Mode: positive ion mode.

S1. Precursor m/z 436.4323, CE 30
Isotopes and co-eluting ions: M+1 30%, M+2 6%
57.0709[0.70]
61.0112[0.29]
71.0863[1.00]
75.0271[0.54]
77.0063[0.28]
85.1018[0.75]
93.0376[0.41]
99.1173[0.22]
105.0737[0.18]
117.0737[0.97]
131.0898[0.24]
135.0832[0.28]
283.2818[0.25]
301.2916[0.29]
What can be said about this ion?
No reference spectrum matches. Formula: undetermined. By mass alone: 99.1173 C7H15+, 85.1018 C6H13+. Observed at 1233 s.

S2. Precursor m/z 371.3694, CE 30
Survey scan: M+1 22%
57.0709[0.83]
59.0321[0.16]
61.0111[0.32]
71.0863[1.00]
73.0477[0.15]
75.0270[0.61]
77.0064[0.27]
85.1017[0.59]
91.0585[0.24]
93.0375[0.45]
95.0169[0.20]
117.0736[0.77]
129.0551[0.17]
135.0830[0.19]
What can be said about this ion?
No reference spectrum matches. Formula: undetermined. By mass alone: 129.0551 C6H9O3+, 85.1017 C6H13+. Observed at 1233 s.

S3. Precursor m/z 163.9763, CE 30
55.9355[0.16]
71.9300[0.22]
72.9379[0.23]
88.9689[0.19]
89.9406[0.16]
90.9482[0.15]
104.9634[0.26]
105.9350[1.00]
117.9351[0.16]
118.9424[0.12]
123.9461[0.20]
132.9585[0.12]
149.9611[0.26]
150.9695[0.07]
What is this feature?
Likely inorganic or metal-containing ion. (p = 0.80). Observed at 1233 s.

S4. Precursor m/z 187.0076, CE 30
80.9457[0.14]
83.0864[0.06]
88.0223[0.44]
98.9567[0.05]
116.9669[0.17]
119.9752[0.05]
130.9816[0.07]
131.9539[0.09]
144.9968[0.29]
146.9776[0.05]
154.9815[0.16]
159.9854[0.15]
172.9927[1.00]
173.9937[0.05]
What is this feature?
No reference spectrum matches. Formula: undetermined. Losses from the precursor: CH4O to 154.9815, C2H2O to 144.9968. Observed at 1233 s.

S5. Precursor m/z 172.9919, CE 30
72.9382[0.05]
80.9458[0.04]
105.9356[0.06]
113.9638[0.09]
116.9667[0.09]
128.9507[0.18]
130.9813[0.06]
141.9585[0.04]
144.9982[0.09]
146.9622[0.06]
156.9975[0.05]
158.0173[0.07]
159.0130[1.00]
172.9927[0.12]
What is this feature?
Likely inorganic or metal-containing ion. (p = 0.80). Observed at 1234 s.

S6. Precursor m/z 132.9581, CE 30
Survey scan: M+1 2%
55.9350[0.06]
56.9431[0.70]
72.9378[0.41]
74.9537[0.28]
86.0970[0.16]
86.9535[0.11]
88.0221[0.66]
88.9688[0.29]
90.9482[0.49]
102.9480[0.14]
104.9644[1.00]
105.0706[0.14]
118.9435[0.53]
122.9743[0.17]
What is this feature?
Likely inorganic or metal-containing ion. (p = 0.80). Observed at 1234 s.

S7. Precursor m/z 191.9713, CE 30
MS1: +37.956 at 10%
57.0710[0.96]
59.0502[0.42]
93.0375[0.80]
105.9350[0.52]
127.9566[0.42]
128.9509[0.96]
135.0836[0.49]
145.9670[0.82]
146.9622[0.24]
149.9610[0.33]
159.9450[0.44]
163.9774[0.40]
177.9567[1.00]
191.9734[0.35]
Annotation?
Likely inorganic or metal-containing ion. (p = 0.80). Observed at 1235 s.

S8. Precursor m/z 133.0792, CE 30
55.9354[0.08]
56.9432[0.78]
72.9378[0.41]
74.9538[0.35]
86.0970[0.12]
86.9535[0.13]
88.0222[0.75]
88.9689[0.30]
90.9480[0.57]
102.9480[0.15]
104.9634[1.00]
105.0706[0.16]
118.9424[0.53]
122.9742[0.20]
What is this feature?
Likely inorganic or metal-containing ion. (p = 0.80) The spectrum may be mixed. Observed at 1236 s.

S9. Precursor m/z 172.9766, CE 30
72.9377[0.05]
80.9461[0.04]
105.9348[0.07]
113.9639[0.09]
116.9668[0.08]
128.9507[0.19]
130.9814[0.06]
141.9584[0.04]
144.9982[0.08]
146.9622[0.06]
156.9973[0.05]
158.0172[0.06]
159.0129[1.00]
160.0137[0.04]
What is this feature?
Likely inorganic or metal-containing ion. (p = 0.80). Observed at 1236 s.

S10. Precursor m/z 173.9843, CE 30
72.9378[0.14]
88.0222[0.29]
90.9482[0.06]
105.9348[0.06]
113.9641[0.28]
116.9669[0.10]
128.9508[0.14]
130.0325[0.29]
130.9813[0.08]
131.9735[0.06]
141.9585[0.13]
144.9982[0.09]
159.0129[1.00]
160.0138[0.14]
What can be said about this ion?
Likely inorganic or metal-containing ion. (p = 0.80). Observed at 1236 s.

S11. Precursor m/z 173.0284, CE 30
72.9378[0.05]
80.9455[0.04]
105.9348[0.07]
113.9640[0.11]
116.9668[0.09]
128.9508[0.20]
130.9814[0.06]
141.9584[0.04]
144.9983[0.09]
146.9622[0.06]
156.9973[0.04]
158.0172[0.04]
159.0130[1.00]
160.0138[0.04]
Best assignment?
Likely inorganic or metal-containing ion. (p = 0.80). Observed at 1237 s.

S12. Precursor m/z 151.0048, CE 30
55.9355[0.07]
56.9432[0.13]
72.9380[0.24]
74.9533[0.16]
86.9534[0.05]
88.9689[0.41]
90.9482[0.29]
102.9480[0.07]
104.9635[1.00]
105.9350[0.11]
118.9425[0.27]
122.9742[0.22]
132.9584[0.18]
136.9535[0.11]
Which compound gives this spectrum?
Likely inorganic or metal-containing ion. (p = 0.80). Observed at 1237 s.

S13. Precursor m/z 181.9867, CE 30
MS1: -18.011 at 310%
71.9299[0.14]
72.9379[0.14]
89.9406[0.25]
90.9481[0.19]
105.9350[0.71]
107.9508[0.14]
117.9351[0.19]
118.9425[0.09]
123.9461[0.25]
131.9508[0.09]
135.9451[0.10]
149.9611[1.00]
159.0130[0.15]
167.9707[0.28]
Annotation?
Likely inorganic or metal-containing ion. (p = 0.80). Observed at 1238 s.

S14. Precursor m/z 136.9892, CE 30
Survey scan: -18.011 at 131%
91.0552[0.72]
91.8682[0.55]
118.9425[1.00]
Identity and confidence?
Likely inorganic or metal-containing ion. (p = 0.80). Observed at 1238 s.

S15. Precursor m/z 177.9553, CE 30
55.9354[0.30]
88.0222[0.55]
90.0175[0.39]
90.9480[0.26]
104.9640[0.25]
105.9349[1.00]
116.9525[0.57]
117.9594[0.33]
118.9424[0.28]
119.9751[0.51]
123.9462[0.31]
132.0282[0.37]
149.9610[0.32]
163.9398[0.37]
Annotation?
Likely inorganic or metal-containing ion. (p = 0.80). Observed at 1238 s.

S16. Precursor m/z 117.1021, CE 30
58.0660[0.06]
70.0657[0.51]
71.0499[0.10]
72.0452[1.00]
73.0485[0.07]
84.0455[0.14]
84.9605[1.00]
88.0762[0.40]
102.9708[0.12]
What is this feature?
Ion C5H13N2O+, likely [M+H]+ of C5H12N2O; structure open. (p = 0.89) The spectrum may be mixed. Observed at 1239 s.
Structure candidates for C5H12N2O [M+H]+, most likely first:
  Tetramethylurea, CN(C)C(=O)N(C)C 0.56
  not listed 0.44

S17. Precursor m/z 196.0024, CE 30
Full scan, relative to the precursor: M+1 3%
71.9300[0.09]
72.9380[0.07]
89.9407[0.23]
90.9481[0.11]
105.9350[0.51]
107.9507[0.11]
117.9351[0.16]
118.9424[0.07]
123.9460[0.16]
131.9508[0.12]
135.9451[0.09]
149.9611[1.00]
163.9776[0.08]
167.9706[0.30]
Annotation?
Likely inorganic or metal-containing ion. (p = 0.80). Observed at 1239 s.

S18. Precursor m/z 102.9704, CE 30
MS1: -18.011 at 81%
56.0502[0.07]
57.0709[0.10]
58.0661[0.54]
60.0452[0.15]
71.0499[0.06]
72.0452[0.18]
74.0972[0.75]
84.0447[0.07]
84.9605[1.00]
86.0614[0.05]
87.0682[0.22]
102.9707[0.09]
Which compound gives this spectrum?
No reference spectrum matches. Formula: undetermined. Losses from the precursor: H2O to 84.9605. Observed at 1239 s.

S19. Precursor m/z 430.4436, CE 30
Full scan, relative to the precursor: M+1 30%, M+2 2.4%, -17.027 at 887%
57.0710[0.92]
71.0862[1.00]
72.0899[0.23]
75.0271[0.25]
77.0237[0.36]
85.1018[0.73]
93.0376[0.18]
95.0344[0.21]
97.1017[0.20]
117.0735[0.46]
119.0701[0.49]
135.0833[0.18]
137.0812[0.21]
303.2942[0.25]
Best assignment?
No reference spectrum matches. Formula: undetermined. By mass alone: 137.0812 C5H13O4+, 97.1017 C7H13+, 85.1018 C6H13+, 77.0237 C2H5O3+, 71.0862 C5H11+. Observed at 1240 s.

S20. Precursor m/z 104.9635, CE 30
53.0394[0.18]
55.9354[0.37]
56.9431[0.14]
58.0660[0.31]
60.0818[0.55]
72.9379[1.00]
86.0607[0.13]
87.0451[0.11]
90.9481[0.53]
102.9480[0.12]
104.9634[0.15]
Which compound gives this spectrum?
Reads as iron adduct ion (FeCH5O2+). (p = 0.97). Observed at 1240 s.

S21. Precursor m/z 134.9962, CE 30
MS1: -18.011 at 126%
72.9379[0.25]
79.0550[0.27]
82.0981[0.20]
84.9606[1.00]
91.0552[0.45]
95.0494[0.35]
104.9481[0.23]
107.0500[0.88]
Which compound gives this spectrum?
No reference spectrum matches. Formula: undetermined. Observed at 1240 s.

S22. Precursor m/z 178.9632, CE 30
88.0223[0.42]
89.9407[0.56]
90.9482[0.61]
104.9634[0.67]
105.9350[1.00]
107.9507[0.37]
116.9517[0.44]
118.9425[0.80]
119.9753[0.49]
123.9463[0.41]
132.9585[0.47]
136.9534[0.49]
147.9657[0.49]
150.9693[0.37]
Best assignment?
Likely inorganic or metal-containing ion. (p = 0.80). Observed at 1240 s.

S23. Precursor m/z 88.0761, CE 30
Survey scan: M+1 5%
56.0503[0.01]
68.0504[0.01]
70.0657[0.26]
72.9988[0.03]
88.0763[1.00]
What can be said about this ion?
The ion is C4H10NO+. (p = 0.92). Observed at 1240 s.
Structure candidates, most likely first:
  Diethanolamine, OCCNCCO as [M+H-H2O]+ 0.28
  1,2-dimethylaziridin-2-ol, CN1CC1(C)O as [M+H]+ 0.05
  2-(1-Aziridinyl)ethanol, OCCN1CC1 as [M+H]+ 0.04
  not listed 0.63

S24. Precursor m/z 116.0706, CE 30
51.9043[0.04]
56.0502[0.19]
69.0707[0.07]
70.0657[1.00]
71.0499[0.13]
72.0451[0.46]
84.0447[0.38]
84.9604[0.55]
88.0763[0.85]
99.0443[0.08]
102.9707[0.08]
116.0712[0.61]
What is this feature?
Ion C5H10NO2+, likely [M+H]+ of C5H9NO2; structure open. (p = 0.77). Observed at 1241 s.

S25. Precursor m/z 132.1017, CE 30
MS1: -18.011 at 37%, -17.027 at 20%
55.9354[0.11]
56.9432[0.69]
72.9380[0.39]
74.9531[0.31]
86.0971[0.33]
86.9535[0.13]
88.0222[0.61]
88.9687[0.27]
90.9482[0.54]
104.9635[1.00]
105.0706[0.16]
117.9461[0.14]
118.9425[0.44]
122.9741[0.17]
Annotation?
The ion is C6H14NO2+. Some main peaks are unassigned, so the spectrum may be mixed. Observed at 1241 s.

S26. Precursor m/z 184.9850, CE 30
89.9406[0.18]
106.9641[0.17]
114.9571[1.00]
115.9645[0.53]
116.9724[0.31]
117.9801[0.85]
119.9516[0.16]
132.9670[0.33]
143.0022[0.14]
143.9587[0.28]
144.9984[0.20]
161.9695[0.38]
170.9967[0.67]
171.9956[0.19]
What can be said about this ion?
Likely inorganic or metal-containing ion. (p = 0.80). Observed at 1241 s.

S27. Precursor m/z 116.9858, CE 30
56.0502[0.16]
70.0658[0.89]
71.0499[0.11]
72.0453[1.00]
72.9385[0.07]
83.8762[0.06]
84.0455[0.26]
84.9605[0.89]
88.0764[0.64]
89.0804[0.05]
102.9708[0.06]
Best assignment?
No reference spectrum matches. Formula: undetermined. Losses from the precursor: CH4O to 84.9605. Observed at 1241 s.

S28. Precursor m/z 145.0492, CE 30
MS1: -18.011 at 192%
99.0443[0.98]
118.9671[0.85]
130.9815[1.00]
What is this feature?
The ion is C6H9O4+. Observed at 1241 s.

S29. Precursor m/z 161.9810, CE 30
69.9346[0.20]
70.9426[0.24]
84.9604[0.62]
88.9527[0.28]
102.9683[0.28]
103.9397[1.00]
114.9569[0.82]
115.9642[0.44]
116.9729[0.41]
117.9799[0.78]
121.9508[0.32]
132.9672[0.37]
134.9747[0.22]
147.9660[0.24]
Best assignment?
Likely inorganic or metal-containing ion. (p = 0.80). Observed at 1241 s.

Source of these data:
Sample origin: Homo sapiens
Acquired on: Agilent 6545 QTOF
Run details: strain: MDA-MB-231; genotype: control (empty vector); material: breast cancer cells; extract: 80% methanol; chromatography: Reversed phase; Agilent InfityLab Poroshell 120 SB-C18 (100 x 2.1mm, 2.7um)
Title: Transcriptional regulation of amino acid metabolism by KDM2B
